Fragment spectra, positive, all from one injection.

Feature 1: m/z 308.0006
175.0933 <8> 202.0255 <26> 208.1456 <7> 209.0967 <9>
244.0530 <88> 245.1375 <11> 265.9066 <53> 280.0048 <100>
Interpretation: Reads as inorganic or metal-containing ion. This scan alone may not settle the call. Estimated probability 0.78. RT 1.2 min. Collision energy 35.

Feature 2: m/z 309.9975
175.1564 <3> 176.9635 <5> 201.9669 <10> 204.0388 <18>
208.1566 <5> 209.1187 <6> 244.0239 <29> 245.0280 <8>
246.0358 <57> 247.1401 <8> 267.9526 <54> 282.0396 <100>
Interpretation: Reads as inorganic or metal-containing ion. This scan alone may not settle the call. Estimated probability 0.78. RT 1.2 min. Collision energy 35.

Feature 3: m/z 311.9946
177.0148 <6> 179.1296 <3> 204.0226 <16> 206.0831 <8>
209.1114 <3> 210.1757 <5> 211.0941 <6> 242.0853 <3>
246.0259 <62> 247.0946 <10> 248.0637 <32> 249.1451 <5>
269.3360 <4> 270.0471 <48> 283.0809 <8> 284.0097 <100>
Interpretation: Reads as metal adduct ion. This scan alone may not settle the call. Estimated probability 0.69. RT 1.3 min. Collision energy 35.

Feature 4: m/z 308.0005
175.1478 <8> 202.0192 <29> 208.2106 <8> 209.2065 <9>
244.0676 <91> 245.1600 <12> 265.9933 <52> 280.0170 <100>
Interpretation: Reads as inorganic or metal-containing ion. This scan alone may not settle the call. Estimated probability 0.78. RT 1.3 min. Collision energy 35.

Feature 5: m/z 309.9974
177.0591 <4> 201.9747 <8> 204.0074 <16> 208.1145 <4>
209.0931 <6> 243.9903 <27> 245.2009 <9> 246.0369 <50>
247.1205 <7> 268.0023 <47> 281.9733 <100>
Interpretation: Reads as inorganic or metal-containing ion. This scan alone may not settle the call. Estimated probability 0.78. RT 1.3 min. Collision energy 35.

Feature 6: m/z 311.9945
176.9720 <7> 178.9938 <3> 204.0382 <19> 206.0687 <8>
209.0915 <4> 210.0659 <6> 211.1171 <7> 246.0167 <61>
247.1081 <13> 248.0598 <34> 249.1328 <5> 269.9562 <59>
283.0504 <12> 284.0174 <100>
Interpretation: Reads as metal adduct ion. Estimated probability 0.70. RT 1.3 min. Collision energy 35.

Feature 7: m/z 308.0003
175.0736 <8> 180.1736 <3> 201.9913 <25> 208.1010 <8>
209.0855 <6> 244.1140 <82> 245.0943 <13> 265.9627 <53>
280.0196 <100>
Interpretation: Reads as inorganic or metal-containing ion. This scan alone may not settle the call. Estimated probability 0.78. RT 1.3 min. Collision energy 35.

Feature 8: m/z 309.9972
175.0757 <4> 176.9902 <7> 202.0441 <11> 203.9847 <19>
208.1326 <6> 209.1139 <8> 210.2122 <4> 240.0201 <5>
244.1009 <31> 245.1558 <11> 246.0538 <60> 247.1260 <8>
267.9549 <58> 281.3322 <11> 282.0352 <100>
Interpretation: Reads as inorganic or metal-containing ion. This scan alone may not settle the call. Estimated probability 0.78. RT 1.3 min. Collision energy 35.

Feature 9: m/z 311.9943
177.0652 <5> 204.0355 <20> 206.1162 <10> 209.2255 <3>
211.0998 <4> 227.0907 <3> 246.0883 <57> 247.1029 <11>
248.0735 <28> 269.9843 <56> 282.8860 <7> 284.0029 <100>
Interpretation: Reads as metal adduct ion. This scan alone may not settle the call. Estimated probability 0.69. RT 1.3 min. Collision energy 35.

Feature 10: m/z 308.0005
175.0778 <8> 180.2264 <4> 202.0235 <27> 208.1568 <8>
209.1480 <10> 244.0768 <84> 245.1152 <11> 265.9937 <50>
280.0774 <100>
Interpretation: Reads as inorganic or metal-containing ion. This scan alone may not settle the call. Estimated probability 0.78. RT 1.3 min. Collision energy 35.

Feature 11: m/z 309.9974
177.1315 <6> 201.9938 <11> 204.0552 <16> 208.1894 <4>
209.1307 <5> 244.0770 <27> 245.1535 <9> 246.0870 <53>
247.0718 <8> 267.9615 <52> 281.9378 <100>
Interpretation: Reads as inorganic or metal-containing ion. This scan alone may not settle the call. Estimated probability 0.78. RT 1.3 min. Collision energy 35.

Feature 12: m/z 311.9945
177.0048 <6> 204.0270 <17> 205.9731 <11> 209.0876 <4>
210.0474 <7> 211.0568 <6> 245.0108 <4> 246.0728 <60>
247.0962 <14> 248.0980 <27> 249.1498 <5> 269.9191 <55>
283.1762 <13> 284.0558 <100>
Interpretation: Reads as metal adduct ion. This scan alone may not settle the call. Estimated probability 0.69. RT 1.3 min. Collision energy 35.

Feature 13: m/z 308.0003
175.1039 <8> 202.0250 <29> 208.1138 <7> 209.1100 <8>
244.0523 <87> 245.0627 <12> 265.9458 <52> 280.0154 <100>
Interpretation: Reads as inorganic or metal-containing ion. This scan alone may not settle the call. Estimated probability 0.78. RT 1.3 min. Collision energy 35.

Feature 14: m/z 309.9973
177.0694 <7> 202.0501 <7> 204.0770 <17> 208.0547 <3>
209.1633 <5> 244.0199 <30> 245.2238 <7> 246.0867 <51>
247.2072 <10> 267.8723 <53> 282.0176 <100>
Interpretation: Reads as inorganic or metal-containing ion. This scan alone may not settle the call. Estimated probability 0.78. RT 1.3 min. Collision energy 35.

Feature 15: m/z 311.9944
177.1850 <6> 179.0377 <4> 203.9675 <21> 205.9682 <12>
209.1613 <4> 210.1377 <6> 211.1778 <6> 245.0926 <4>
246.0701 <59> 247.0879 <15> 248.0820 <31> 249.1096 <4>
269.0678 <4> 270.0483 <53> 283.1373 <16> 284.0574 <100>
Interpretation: Reads as metal adduct ion. This scan alone may not settle the call. Estimated probability 0.69. RT 1.4 min. Collision energy 35.

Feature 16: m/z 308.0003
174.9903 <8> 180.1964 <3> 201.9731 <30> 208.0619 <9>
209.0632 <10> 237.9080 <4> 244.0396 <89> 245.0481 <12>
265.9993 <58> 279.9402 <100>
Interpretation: Reads as inorganic or metal-containing ion. This scan alone may not settle the call. Estimated probability 0.78. RT 1.4 min. Collision energy 35.

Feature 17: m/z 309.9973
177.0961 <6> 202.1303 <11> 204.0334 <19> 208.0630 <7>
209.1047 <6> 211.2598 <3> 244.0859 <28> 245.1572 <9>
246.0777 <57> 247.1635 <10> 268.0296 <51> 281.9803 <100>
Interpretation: Reads as inorganic or metal-containing ion. This scan alone may not settle the call. Estimated probability 0.78. RT 1.4 min. Collision energy 35.

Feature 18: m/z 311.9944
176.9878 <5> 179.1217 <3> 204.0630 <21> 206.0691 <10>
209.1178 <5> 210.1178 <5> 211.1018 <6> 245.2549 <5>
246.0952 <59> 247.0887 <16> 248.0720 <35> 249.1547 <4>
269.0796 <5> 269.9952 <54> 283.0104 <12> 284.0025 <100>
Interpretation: Reads as metal adduct ion. This scan alone may not settle the call. Estimated probability 0.69. RT 1.4 min. Collision energy 35.

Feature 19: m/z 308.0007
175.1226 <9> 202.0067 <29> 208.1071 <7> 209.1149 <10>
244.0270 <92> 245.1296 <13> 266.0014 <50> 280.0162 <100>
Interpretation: Reads as inorganic or metal-containing ion. This scan alone may not settle the call. Estimated probability 0.78. RT 1.4 min. Collision energy 35.

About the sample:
Source given for the study: Brassica oleracea var. capitata
MS platform: LTQ-FT (Thermo Fisher Scientific)
Sample: cultivar: Hatukoi; organism: Brassica oleracea var. capitata; tissue: leaf
Project: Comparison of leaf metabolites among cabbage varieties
